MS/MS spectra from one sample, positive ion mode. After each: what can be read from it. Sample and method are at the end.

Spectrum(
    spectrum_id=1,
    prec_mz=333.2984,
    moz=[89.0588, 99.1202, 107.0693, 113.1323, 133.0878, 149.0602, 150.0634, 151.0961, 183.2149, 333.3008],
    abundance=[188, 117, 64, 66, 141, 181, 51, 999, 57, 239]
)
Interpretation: Tentatively 2-[2-(2-tridecoxyethoxy)ethoxy]ethanol, CCCCCCCCCCCCCOCCOCCOCCO or a related isomer (C19H40O4, [M+H]+). Class: Organooxygen compounds. Elutes at 410 s.
Possible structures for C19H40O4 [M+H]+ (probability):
- 2-[2-(2-tridecoxyethoxy)ethoxy]ethanol, CCCCCCCCCCCCCOCCOCCOCCO 41%
- not listed 59%
Peak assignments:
- 107.0693 = C4H11O3+
- 113.1323 = C8H17+
- 151.0961 = C6H15O4+
- 333.3008 = C19H41O4+ (precursor)

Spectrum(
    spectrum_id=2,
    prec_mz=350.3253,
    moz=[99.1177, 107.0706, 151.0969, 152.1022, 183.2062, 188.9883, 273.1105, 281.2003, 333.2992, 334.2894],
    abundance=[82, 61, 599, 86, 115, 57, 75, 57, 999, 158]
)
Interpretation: Ion formula probably C19H44NO4+. This scan alone may not settle the call. Elutes at 410 s.
Possible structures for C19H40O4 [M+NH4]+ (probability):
- 2-[2-(2-tridecoxyethoxy)ethoxy]ethanol, CCCCCCCCCCCCCOCCOCCOCCO 32%
- not listed 68%
Peak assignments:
- 99.1177 = C7H15+
- 107.0706 = C4H11O3+
- 151.0969 = C6H15O4+
- 333.2992 = C19H41O4+

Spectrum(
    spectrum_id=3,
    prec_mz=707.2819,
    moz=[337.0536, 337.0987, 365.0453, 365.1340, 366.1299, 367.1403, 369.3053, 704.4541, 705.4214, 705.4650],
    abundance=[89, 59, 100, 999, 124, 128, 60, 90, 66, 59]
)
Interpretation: Tentatively Di(propylene glycol) dibenzoate, CC(COCC(C)OC(=O)c1ccccc1)OC(=O)c1ccccc1 or a related isomer (C20H22O5, [2M+Na]+). This ion alone may not settle the call. Elutes at 428 s.

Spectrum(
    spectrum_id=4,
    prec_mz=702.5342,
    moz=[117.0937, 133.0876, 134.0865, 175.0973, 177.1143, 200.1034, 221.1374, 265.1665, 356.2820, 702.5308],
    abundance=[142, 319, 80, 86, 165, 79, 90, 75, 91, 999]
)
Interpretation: Ion formula probably C35H76NO12+. This scan alone may not settle the call. Elutes at 409 s.
Peak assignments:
- 133.0876 = C6H13O3+
- 175.0973 = C8H15O4+
- 221.1374 = C10H21O5+
- 265.1665 = C12H25O6+
- 356.2820 = C20H38NO4+
- 702.5308 = C35H76NO12+ (precursor)

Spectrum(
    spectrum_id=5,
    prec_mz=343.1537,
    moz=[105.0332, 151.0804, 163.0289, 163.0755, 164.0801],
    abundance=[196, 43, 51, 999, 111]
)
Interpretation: Likely Di(propylene glycol) dibenzoate, CC(COCC(C)OC(=O)c1ccccc1)OC(=O)c1ccccc1 or a close isomer (C20H22O5, [M+H]+). Class: Benzene and substituted derivatives. This scan alone may not settle the call. Elutes at 412 s.
Possible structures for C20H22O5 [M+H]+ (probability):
- Di(propylene glycol) dibenzoate, CC(COCC(C)OC(=O)c1ccccc1)OC(=O)c1ccccc1 39%
- 2-(2-benzoyloxypropoxy)propyl benzoate, CC(COC(=O)c1ccccc1)OCC(C)OC(=O)c1ccccc1 9%
- 3-(3-benzoyloxypropoxy)propyl benzoate, O=C(OCCCOCCCOC(=O)c1ccccc1)c1ccccc1 8%
- 2-(1-benzoyloxypropan-2-yloxy)propyl benzoate, CC(COC(=O)c1ccccc1)OC(C)COC(=O)c1ccccc1 7%
- not listed 37%
Peak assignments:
- 105.0332 = C7H5O+
- 163.0755 = C10H11O2+

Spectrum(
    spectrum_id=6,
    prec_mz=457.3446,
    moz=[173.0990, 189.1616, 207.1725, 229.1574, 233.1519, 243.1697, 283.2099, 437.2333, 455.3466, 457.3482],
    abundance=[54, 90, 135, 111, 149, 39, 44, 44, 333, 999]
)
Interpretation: Not annotated. Elutes at 414 s.

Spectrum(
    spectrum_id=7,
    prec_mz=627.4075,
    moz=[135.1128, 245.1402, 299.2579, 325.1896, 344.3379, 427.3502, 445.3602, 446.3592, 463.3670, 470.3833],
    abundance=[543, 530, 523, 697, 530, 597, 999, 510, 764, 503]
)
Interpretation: The ion is C32H60NaO10+. This ion alone may not settle the call. Elutes at 406 s.

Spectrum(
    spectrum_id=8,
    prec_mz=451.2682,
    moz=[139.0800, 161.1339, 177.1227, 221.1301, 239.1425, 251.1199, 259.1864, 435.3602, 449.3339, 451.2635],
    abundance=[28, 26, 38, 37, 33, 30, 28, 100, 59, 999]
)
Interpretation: Ion formula probably C23H40NaO7+. This ion alone may not settle the call. Elutes at 427 s.

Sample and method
Source: Homo sapiens
Mass spectrometer: maXis
Material: skin swab
Extract: 80% methanol
Treatment: decomposition of donor body outdoors
Method: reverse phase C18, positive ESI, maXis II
Clinical group: deceased
Study: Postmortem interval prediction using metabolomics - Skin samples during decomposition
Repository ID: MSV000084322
